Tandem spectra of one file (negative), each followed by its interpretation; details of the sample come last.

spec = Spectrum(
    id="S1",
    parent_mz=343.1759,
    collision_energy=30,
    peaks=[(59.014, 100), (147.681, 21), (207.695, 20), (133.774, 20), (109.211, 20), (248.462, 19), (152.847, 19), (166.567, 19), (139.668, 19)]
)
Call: The ion is C17H27O7-. Much of the strong signal is not assigned to this ion. The spectrum may be mixed. RT 16.5 min.

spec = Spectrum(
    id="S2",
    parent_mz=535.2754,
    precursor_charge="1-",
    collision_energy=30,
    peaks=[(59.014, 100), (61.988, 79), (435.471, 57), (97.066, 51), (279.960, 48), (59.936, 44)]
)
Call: Tentative composition C25H43O12-. Another ion of the same compound would help confirm this. Much of the strong signal is not assigned to this ion. The spectrum may be mixed. RT 16.6 min.

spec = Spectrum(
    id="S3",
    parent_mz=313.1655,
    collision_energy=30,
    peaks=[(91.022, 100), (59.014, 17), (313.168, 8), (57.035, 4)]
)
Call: Tentative composition C16H25O6-. This scan alone may not settle the call. Much of the strong signal is not assigned to this ion. The spectrum may be mixed. RT 16.6 min.

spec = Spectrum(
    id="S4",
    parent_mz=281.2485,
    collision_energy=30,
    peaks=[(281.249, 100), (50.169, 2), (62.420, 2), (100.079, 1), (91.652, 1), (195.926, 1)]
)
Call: Tentative composition C18H33O2-. This scan alone may not settle the call. RT 16.5 min.

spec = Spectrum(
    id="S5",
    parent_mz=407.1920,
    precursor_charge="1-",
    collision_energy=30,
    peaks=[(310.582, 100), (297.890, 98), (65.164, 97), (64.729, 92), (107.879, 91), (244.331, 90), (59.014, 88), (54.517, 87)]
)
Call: Tentative composition C18H31O10-. This scan alone may not settle the call. Much of the strong signal is not assigned to this ion. RT 16.5 min.

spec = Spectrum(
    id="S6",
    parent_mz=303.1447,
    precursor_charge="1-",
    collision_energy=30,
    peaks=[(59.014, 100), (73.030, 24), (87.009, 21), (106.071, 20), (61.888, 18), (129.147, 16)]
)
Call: Tentative composition C14H23O7-. The spectrum may be mixed. RT 16.6 min.
Peak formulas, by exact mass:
  59.014 C2H3O2-
  73.030 C3H5O2-
  87.009 C3H3O3-

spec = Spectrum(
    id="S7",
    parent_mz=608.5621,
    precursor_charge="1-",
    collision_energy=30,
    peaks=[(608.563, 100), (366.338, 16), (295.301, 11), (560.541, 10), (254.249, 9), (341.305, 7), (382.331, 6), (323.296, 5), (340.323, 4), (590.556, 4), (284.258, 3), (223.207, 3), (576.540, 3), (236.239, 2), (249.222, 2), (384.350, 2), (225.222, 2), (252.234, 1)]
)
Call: Likely the lipid Cer 38:1;O3 (C38H75NO4, [M-H]-). RT 16.5 min.
Peak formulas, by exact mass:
  223.207 C15H27O-
  225.222 C15H29O-
  236.239 C16H30N-
  249.222 C17H29O-
  252.234 C16H30NO-
  254.249 C16H32NO-
  295.301 C20H39O-
  323.296 C21H39O2-
  366.338 C23H44NO2-
  560.541 C37H70NO2- loss of CH4O2
  608.563 precursor

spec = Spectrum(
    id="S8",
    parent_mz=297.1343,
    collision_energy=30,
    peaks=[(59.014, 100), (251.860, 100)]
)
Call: Tentative composition C15H21O6-. This scan alone may not settle the call. The spectrum may be mixed. RT 16.5 min.
Peak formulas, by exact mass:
  59.014 C2H3O2-

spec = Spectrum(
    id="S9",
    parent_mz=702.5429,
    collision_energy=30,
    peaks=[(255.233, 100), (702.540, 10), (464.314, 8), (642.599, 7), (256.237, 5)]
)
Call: Tentative composition C39H77NO7P-. RT 16.6 min.
Peak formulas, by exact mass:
  255.233 C16H31O2-
  464.314 C23H47NO6P-
  702.540 precursor

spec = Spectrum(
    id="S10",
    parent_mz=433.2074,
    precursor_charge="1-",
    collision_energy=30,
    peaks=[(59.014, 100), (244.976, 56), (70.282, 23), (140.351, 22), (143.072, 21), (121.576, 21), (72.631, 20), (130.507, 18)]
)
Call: Tentative composition C20H33O10-. This scan alone may not settle the call. Much of the strong signal is not assigned to this ion. RT 16.6 min.

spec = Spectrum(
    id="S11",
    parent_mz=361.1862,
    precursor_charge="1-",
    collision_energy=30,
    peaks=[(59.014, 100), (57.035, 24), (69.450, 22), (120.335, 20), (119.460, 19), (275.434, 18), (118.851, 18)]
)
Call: The ion is C17H29O8-. The spectrum may be mixed. RT 16.6 min.
Peak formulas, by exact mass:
  57.035 C3H5O-
  59.014 C2H3O2-

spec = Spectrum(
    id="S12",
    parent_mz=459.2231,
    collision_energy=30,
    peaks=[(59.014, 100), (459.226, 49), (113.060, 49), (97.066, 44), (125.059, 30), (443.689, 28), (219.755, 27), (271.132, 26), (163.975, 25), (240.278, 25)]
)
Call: Tentative composition C22H35O10-. This scan alone may not settle the call. The spectrum may be mixed. RT 16.5 min.
Peak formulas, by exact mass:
  59.014 C2H3O2-
  97.066 C6H9O-
  113.060 C6H9O2-
  459.226 precursor

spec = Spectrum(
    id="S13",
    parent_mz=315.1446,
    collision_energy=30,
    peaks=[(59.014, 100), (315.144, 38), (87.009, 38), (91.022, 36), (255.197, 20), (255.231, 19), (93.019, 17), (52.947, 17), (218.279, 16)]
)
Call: Tentative composition C15H23O7-. This scan alone may not settle the call. RT 16.5 min.
Peak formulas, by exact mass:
  59.014 C2H3O2-
  87.009 C3H3O3-
  93.019 C2H5O4-
  315.144 precursor

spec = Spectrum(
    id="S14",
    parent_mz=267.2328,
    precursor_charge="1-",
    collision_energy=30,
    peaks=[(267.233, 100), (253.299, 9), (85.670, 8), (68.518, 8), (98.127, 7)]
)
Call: Tentative composition C17H31O2-. Another ion of the same compound would help confirm this. RT 16.5 min.

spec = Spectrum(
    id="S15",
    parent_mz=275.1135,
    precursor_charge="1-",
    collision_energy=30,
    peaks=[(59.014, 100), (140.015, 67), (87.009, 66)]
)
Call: Tentative composition C12H19O7-. The spectrum may be mixed. RT 16.6 min.
Peak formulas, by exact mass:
  59.014 C2H3O2-
  87.009 C3H3O3-

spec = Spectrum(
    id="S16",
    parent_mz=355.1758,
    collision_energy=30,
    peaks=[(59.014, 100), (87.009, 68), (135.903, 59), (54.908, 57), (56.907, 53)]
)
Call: Tentative composition C18H27O7-. The spectrum may be mixed. RT 16.6 min.

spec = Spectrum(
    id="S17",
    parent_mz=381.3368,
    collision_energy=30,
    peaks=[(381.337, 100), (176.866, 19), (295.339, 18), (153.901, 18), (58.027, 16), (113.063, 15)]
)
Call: Tentative composition C24H45O3-. This scan alone may not settle the call. The spectrum may be mixed. RT 16.6 min.

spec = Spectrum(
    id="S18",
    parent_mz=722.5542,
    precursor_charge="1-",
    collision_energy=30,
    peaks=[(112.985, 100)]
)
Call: Likely the lipid Cer 38:1;O3 (C38H75NO4, [M+CF3COO]-). Another ion of the same compound would help confirm this. RT 16.6 min.
Peak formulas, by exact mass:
  112.985 C2F3O2-

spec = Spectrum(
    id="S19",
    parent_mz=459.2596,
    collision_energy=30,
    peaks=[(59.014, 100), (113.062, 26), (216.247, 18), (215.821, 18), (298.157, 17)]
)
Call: Tentative composition C23H39O9-. This scan alone may not settle the call. The spectrum may be mixed. RT 16.5 min.
Peak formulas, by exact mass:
  59.014 C2H3O2-

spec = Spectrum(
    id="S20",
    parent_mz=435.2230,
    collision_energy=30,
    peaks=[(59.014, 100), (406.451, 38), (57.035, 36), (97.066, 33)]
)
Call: Tentative composition C20H35O10-. RT 16.6 min.
Peak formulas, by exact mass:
  57.035 C3H5O-
  59.014 C2H3O2-
  97.066 C6H9O-

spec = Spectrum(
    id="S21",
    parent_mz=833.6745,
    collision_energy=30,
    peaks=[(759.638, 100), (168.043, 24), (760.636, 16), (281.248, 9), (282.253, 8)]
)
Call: Likely the lipid SM 39:0;O2 (C44H91N2O6P, [M+CH3COO]-). RT 16.5 min.
Peak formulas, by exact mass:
  168.043 C4H11NO4P-
  281.248 C18H33O2-
  759.638 C43H88N2O6P- loss of C3H6O2

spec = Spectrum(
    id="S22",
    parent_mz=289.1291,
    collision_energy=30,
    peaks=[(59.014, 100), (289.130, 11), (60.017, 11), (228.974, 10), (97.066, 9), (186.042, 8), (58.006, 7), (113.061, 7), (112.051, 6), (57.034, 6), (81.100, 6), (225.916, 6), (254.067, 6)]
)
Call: Tentative composition C13H21O7-. The spectrum may be mixed. RT 16.5 min.
Peak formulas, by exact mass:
  57.034 C3H5O-
  59.014 C2H3O2-
  97.066 C6H9O-
  113.061 C6H9O2-
  289.130 precursor

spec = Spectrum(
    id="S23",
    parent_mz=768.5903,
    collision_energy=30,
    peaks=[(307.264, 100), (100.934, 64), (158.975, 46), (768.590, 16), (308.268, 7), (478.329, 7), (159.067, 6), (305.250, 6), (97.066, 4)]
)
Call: Likely formula C44H84NO7P ([M-H]-, ion C44H83NO7P-). The spectrum may be mixed. RT 16.6 min.

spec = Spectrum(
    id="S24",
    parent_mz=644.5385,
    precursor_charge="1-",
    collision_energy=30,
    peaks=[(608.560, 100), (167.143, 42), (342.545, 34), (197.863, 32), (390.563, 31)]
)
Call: The ion is C38H75ClNO4-. Another ion of the same compound would help confirm this. RT 16.5 min.

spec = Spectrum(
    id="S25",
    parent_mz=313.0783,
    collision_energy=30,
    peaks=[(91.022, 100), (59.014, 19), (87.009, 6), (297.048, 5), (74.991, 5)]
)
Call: Formula candidates: C11H21O6S2- (70% of fragment height). The spectrum may be mixed. RT 16.6 min.

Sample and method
Source: Caenorhabditis elegans
Instrument: Thermo Orbitrap ID-X Tribrid
Run details: material: whole worms (day 1 adults); genotype: osm-8(dr170) mutant; method: negative mode lipidomics, C18; medium: NGM plates with OP50, 51 mM NaCl; time: day 1 adult; sample source: C.Elegans tissue
Title: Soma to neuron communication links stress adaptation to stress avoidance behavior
